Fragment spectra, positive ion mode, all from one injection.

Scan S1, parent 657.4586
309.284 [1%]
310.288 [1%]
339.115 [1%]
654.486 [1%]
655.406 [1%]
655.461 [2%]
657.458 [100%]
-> Best ion formula, uncertain: C34H66NaO10+. A better scan would help confirm this. RT = 8.5 min

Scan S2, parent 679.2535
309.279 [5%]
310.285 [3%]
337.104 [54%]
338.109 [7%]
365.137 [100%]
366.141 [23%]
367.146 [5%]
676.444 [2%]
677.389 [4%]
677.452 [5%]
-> Formula candidates: C40H39O10+ (82% of fragment height). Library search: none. RT = 8.5 min

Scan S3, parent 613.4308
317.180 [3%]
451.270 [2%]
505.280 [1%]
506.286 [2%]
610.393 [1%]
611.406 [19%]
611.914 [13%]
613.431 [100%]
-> Best ion formula, uncertain: C32H62NaO9+. Another ion of the same compound would help confirm this. RT = 8.5 min

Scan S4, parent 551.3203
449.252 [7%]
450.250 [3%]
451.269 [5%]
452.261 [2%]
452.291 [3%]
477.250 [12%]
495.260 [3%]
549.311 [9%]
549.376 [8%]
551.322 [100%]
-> Best ion formula, uncertain: C28H48NaO9+. Another ion of the same compound would help confirm this. Confidence 0.73. RT = 8.4 min.
Fragment ions: 551.322 C28H48NaO9+ precursor; 495.260 C24H40NaO9+ loss of C4H8; 477.250 C24H38NaO8+ loss of C4H10O

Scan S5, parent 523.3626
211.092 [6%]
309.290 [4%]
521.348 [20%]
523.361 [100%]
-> Best ion formula, uncertain: C28H52NaO7+. A better scan would help confirm this. RT = 8.6 min

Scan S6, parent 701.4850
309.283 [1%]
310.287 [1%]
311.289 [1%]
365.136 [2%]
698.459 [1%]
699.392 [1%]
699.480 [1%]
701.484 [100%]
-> Best ion formula, uncertain: C36H70NaO11+. A better scan would help confirm this. RT = 8.4 min

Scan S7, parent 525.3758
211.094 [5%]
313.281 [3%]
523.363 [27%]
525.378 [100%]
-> Best ion formula, uncertain: C28H54NaO7+. A better scan would help confirm this. RT = 8.5 min

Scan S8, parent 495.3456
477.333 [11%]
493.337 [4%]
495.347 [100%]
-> Best ion formula, uncertain: C30H48NaO4+. A better scan would help confirm this. Confidence 0.82. RT = 8.7 min.
Fragment ions: 495.347 C30H48NaO4+ precursor; 477.333 C30H46NaO3+ loss of H2O

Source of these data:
Species: Homo sapiens
Instrument: maXis
Preparation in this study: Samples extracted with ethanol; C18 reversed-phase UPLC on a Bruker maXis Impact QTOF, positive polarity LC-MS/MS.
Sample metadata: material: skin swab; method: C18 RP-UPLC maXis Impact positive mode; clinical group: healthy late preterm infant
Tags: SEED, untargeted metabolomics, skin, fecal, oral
